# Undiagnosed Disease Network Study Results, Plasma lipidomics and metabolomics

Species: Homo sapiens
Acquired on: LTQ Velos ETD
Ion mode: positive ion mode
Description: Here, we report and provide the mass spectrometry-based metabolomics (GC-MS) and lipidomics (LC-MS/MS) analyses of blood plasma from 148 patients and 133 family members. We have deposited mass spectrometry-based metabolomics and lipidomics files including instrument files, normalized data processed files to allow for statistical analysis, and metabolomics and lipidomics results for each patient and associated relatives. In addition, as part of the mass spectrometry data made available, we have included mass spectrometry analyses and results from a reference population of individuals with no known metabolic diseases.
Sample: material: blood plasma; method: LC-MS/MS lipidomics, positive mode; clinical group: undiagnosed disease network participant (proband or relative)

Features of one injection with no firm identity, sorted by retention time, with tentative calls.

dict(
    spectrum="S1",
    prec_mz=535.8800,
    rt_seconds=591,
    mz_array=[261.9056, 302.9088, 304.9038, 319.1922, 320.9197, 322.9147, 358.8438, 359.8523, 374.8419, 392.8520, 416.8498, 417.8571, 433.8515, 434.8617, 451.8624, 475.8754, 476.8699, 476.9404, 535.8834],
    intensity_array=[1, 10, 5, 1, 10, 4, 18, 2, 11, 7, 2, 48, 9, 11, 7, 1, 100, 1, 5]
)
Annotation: Reads as inorganic or metal-containing ion.

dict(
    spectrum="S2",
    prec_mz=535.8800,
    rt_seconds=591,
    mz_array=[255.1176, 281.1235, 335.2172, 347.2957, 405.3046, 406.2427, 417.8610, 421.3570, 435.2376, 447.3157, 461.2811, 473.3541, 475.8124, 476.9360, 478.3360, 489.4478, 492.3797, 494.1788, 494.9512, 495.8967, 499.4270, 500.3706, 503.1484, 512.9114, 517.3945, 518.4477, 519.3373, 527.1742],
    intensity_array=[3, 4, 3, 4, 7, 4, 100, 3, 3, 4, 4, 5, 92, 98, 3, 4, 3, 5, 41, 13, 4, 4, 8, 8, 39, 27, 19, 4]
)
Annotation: Reads as inorganic or metal-containing ion. This scan alone may not settle the call.

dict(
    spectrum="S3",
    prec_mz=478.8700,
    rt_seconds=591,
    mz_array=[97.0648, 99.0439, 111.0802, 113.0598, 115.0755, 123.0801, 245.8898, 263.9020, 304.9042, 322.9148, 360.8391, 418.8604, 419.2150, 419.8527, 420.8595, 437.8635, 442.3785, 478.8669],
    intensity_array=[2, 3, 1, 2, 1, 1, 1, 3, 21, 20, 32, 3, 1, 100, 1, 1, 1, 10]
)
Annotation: Reads as inorganic or metal-containing ion.

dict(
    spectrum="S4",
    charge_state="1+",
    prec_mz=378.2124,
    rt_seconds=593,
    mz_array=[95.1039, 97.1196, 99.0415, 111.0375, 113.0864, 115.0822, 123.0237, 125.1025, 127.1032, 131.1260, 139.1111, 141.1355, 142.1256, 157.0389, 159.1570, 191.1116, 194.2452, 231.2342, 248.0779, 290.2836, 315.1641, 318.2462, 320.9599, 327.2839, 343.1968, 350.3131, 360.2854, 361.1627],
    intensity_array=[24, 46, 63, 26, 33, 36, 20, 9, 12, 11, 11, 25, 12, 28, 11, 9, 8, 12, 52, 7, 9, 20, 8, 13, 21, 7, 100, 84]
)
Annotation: Tentative composition C17H32NO8+. This scan alone may not settle the call.

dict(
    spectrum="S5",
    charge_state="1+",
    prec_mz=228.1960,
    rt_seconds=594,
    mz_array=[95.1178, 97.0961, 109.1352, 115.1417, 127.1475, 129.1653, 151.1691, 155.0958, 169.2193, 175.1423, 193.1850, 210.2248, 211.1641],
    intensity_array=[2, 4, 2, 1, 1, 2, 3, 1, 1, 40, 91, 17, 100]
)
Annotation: Tentative composition C13H26NO2+. This scan alone may not settle the call. Some main peaks are unassigned, so the spectrum may be mixed.

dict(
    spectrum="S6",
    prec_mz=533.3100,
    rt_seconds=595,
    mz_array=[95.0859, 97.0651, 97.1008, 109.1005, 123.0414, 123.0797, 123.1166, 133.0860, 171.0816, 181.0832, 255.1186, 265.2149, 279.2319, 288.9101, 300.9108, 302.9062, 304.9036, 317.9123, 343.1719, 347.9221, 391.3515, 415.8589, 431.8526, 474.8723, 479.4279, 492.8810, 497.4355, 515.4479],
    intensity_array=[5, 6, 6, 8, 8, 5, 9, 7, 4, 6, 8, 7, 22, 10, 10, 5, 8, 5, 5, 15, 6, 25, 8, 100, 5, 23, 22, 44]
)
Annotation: Tentative composition C30H45O8+. This scan alone may not settle the call. Some main peaks are unassigned, so the spectrum may be mixed.

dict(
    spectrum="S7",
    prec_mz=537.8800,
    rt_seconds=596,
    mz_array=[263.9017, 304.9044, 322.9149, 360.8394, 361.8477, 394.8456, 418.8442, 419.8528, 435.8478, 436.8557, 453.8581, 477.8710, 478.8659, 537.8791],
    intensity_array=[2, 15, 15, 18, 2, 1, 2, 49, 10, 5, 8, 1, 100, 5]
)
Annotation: Reads as inorganic or metal-containing ion.

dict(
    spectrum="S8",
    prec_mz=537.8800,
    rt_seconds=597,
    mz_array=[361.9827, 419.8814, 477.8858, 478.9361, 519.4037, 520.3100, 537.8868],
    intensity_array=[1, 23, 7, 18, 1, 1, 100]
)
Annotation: Reads as inorganic or metal-containing ion. This scan alone may not settle the call.

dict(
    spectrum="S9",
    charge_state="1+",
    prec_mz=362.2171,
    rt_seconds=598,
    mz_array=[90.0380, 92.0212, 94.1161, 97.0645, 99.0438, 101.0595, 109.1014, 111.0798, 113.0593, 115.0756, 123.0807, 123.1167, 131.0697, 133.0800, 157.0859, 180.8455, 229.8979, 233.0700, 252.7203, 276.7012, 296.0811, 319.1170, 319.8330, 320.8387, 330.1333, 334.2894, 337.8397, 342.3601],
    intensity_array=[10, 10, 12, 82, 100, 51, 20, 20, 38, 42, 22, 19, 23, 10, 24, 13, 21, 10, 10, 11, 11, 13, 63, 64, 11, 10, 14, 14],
    annotation=["", "", "", "C6H9O+", "C5H7O2+", "C5H9O2+", "C8H13+", "C7H11O+", "C6H9O2+", "C6H11O2+", "C8H11O+", "C9H15+", "C6H11O3+", "", "C8H13O3+", "", "", "", "", "", "", "", "", "", "", "", "", ""]
)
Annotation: Ion C17H32NO7+, likely [M+NH4]+ of C17H28O7; structure open. This scan alone may not settle the call.

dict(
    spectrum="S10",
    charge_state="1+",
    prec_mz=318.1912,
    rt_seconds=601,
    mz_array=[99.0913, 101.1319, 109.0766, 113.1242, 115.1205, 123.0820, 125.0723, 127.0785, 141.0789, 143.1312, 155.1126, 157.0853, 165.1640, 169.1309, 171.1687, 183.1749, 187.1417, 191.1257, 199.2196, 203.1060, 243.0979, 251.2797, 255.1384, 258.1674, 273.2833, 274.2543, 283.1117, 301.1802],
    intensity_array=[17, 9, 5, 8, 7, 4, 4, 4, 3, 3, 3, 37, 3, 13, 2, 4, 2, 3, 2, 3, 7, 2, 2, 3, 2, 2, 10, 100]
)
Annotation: The ion is C15H28NO6+. This scan alone may not settle the call. Some main peaks are unassigned, so the spectrum may be mixed.

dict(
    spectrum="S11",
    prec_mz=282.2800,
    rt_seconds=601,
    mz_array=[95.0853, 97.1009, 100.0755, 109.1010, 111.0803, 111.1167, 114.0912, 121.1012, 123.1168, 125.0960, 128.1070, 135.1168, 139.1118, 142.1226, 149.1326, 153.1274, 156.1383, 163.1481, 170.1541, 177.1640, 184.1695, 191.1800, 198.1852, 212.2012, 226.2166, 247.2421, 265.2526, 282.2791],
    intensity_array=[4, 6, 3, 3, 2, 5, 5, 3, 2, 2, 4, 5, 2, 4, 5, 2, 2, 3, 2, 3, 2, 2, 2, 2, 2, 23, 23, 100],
    annotation=["C7H11+", "C7H13+", "C5H10NO+", "C8H13+", "C7H11O+", "C8H15+", "C6H12NO+", "C9H13+", "C9H15+", "C8H13O+", "C7H14NO+", "C10H15+", "C9H15O+", "C8H16NO+", "C11H17+", "C10H17O+", "C9H18NO+", "", "C10H20NO+", "", "C11H22NO+", "", "C12H24NO+", "C13H26NO+", "C14H28NO+", "C18H31+", "C18H33O+", "C18H36NO+ (precursor)"]
)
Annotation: Tentatively the lipid FA 18:1 amide (C18H35NO, [M+H]+).

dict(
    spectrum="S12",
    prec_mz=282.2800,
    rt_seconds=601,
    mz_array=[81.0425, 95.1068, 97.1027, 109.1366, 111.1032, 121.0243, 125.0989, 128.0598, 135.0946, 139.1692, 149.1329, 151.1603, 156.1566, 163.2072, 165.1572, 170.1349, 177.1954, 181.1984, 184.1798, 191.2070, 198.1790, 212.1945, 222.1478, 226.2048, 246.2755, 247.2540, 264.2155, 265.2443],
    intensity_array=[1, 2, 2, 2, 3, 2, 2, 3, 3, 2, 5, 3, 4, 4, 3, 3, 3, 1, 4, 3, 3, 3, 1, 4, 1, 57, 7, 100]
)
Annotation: Tentative composition C18H36NO+. This scan alone may not settle the call. Some main peaks are unassigned, so the spectrum may be mixed.

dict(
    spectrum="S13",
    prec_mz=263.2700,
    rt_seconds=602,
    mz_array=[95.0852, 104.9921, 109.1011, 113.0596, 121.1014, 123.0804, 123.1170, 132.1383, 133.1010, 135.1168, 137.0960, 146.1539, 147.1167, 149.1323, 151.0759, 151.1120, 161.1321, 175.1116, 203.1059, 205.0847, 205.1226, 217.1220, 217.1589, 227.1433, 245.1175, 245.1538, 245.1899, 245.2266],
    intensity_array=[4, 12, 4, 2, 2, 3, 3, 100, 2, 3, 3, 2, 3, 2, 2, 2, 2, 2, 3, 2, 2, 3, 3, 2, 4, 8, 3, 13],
    annotation=["C7H11+", "", "C8H13+", "", "", "", "", "C7H18NO+", "", "", "", "", "", "", "", "", "", "", "", "", "", "", "", "", "", "", "", ""]
)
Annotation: Tentative composition C14H35N2O2+.

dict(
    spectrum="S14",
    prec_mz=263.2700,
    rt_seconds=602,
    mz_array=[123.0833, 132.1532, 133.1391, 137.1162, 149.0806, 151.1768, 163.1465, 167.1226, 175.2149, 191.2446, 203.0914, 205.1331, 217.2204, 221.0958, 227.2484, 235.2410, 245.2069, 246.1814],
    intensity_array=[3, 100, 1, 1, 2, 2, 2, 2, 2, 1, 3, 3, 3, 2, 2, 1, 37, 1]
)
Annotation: Tentative composition C14H35N2O2+. This scan alone may not settle the call. Some main peaks are unassigned, so the spectrum may be mixed.

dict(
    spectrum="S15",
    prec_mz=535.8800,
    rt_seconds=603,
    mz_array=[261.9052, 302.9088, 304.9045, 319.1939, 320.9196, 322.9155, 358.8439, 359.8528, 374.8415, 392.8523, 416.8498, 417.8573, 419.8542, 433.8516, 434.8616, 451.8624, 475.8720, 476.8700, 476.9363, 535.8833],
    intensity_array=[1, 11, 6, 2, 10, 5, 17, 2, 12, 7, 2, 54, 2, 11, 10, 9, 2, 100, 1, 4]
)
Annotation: Reads as inorganic or metal-containing ion.

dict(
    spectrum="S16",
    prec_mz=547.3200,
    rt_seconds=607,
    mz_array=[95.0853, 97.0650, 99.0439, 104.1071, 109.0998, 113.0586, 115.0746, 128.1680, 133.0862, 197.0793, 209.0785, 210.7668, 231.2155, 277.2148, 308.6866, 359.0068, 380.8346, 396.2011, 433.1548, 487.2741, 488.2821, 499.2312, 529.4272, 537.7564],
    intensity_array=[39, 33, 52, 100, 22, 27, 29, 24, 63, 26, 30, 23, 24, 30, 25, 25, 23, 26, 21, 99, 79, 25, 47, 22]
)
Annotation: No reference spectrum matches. No formula scored well. Fragments with one fitting formula: 133.0862 C6H13O3+, 104.1071 C5H14NO+, 99.0439 C5H7O2+, 97.0650 C6H9O+, 95.0853 C7H11+. Commonly read as 133.0862 (polyethylene glycol unit), 104.1071 (choline), though other structures fit.

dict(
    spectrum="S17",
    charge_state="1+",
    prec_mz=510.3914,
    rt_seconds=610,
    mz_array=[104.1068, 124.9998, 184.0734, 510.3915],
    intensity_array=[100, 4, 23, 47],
    annotation=["C5H14NO+", "C2H6O4P+", "C5H15NO4P+", "C26H57NO6P+ (precursor)"]
)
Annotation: Likely the lipid LPC O-18:0 (C26H56NO6P, [M+H]+).

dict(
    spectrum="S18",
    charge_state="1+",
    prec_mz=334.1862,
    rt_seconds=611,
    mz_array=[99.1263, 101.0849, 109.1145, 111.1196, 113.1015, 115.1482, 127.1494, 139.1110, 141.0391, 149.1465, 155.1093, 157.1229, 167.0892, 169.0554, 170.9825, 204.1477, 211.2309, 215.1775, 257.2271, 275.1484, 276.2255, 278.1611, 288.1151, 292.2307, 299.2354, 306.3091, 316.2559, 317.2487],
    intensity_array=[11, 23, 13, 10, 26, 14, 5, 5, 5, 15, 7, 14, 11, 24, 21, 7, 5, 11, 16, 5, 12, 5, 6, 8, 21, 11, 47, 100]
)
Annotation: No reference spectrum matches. No formula scored well. Fragments with one fitting formula: 157.1229 C9H17O2+, 115.1482 C8H19+.

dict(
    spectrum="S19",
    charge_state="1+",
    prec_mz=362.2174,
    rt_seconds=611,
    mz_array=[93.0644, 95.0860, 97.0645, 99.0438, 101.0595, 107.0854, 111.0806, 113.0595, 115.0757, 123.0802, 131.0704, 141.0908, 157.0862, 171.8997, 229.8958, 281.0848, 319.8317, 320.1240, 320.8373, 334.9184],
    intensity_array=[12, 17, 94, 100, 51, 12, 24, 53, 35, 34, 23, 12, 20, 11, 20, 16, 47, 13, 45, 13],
    annotation=["", "C7H11+", "C6H9O+", "C5H7O2+", "C5H9O2+", "C8H11+", "C7H11O+", "C6H9O2+", "C6H11O2+", "C8H11O+", "C6H11O3+", "C8H13O2+", "C8H13O3+", "", "", "", "", "", "", ""]
)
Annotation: Ion C17H32NO7+, likely [M+NH4]+ of C17H28O7; structure open.
